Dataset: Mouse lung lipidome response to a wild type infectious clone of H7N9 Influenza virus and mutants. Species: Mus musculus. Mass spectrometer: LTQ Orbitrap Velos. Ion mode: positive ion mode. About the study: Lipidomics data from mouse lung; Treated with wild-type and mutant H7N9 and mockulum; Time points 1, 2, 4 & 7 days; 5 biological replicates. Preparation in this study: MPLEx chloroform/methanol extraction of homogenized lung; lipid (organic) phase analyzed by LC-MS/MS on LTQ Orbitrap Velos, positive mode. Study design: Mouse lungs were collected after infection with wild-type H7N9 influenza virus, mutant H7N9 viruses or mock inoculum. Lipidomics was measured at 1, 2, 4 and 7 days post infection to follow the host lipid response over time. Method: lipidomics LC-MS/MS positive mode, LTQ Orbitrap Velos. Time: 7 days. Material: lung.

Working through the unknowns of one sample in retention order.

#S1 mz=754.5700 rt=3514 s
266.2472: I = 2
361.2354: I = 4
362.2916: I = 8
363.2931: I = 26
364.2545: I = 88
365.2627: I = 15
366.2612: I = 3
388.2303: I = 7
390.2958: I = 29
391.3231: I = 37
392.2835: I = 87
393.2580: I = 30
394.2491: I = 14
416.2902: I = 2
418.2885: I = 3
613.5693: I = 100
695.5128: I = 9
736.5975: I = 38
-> Best ion formula, uncertain: C43H81NO7P+. A better scan would help confirm this.
Peak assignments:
  363.2931: C26H37N+•
  393.2580: C30H33+
  394.2491: C22H37NO3P+
  613.5693: C38H78O3P+

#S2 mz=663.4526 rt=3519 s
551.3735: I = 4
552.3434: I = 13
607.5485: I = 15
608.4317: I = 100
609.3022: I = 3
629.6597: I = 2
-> Composition C42H64O4P+; not identified further. A better scan would help confirm this.

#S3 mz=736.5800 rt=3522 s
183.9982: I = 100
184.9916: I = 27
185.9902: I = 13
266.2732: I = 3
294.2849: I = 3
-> Best ion formula, uncertain: C40H83NO8P+. A better scan would help confirm this. Some main peaks are unassigned, so the spectrum may be mixed.

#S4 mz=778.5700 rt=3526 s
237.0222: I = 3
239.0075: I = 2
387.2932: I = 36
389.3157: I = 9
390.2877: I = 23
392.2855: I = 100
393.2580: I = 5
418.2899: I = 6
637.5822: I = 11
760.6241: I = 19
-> Best ion formula, uncertain: C45H81NO7P+. A better scan would help confirm this.
Peak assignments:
  387.2932: C28H37N+•
  393.2580: C30H33+

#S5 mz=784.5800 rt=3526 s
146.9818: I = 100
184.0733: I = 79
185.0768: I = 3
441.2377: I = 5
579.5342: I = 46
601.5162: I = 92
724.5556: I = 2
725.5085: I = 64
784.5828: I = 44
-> Best ion formula, uncertain: C42H84NNaO8P+.
Peak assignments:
  146.9818: C2H5NaO4P+
  441.2377: C21H39NaO6P+
  601.5162: C37H70NaO4+
  725.5085: C39H75NaO8P+ (loss of C3H9N)
  784.5828: C42H84NNaO8P+ precursor

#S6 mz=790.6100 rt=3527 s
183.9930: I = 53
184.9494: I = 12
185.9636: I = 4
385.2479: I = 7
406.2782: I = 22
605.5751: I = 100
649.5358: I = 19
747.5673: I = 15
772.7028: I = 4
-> Best ion formula, uncertain: C45H86NNaO6P+. Another ion of the same compound would help confirm this.
Peak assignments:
  184.9494: C3HNNaO5P+•
  385.2479: C19H39NaO4P+
  747.5673: C43H81NaO6P+ (loss of C2H5N)

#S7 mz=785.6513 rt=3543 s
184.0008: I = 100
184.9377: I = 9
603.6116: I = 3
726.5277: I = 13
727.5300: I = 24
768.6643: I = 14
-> Probably SM 40:2;O2, C45H89N2O6P, as [M+H]+. A better scan would help confirm this.
Peak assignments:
  184.0008: C3H7NO6P+

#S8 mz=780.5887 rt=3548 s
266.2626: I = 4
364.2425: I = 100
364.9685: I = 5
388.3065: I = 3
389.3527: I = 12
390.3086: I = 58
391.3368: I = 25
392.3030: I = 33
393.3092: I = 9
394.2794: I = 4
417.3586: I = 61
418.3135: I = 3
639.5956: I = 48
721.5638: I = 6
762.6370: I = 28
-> Best ion formula, uncertain: C45H83NO7P+.
